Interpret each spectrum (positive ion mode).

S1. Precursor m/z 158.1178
55.0548 (6) "C4H7+"; 56.0502 (34) "C3H6N+"; 57.0705 (4); 58.0657 (5) "C3H8N+"; 59.0610 (4); 62.9297 (8); 69.0705 (19) "C5H9+"; 70.0657 (22) "C4H8N+"; 72.0813 (15) "C4H10N+"; 84.0812 (4) "C5H10N+"; 86.0968 (62) "C5H12N+"; 87.0556 (12); 87.1004 (4); 90.9770 (100); 100.0759 (4); 102.0552 (19) "C4H8NO2+"; 102.0916 (7) "C5H12NO+"; 112.0757 (8) "C6H10NO+"; 112.1122 (89) "C7H14N+"; 113.1157 (6); 116.0706 (4) "C5H10NO2+"; 120.0555 (9); 121.9664 (7); 130.1228 (5) "C7H16NO+"; 135.9816 (14); 156.1019 (9); 158.1172 (23) "C8H16NO2+ (precursor)"
-> Likely formula C8H15NO2 ([M+H]+, ion C8H16NO2+). Class: Carboxylic acids and derivatives. Estimated probability 0.87. RT = 316 s.
Structure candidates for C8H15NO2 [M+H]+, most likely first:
2-(ethenylamino)-4-methylpentanoic acid, C=CNC(CC(C)C)C(=O)O 0.13
2-methyl-4-(2-methylpropyl)-1,3-oxazolidin-5-one, CC(C)CC1NC(C)OC1=O 0.12
something else 0.75

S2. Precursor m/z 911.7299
67.0548 (44) "C5H7+"; 69.0705 (23) "C5H9+"; 71.0861 (18) "C5H11+"; 79.0547 (20) "C6H7+"; 81.0704 (51) "C6H9+"; 83.0860 (19) "C6H11+"; 85.1016 (10) "C6H13+"; 91.0547 (19) "C7H7+"; 93.0703 (18) "C7H9+"; 95.0858 (44) "C7H11+"; 105.0701 (9) "C8H9+"; 107.0857 (11) "C8H11+"; 109.1016 (20) "C8H13+"; 121.1013 (10) "C9H13+"; 124.9375 (10); 203.0530 (7) "C6H12NaO6+"; 283.0183 (100); 284.0221 (10); 615.4963 (7) "C37H68NaO5+"; 629.5487 (8); 650.5151 (8); 651.5264 (14); 781.6014 (14); 782.5962 (19); 783.5999 (7); 893.7200 (16) "C55H98NaO7+"; 909.7843 (43); 911.7184 (45)
-> Ion formula probably C55H100NaO8+. A better scan would help confirm this. Estimated probability 0.90. RT = 316 s

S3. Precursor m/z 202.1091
56.0500 (10) "C3H6N+"; 57.0706 (9) "C4H9+"; 70.0656 (9) "C4H8N+"; 71.0859 (11); 72.0812 (24); 79.0294 (11) "C4H3N2+"; 81.0451 (11) "C4H5N2+"; 84.0450 (19); 85.0287 (25); 86.0969 (44); 93.0449 (26) "C5H5N2+"; 95.0607 (9) "C5H7N2+"; 120.0557 (37) "C6H6N3+"; 121.0759 (17) "C7H9N2+"; 122.0715 (17) "C6H8N3+"; 134.0713 (23) "C7H8N3+"; 138.0547 (11); 154.1588 (31); 160.0869 (21) "C9H10N3+"; 161.0822 (100) "C8H9N4+"; 162.0901 (12) "C8H10N4+•"; 162.1023 (17) "C9H12N3+"; 175.0980 (11) "C9H11N4+"; 200.0932 (9); 200.1190 (11); 200.1644 (30); 200.2372 (35); 202.1107 (47) "C10H12N5+ (precursor)"
-> The ion is C10H12N5+. A better scan would help confirm this. Estimated probability 0.95. RT = 318 s

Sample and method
Species: Mus musculus
Instrument: Q Exactive Plus
Treatment: vehicle
Time: 10 days of treatment
Intestine segment position: B
Material: large intestine tissue
Health: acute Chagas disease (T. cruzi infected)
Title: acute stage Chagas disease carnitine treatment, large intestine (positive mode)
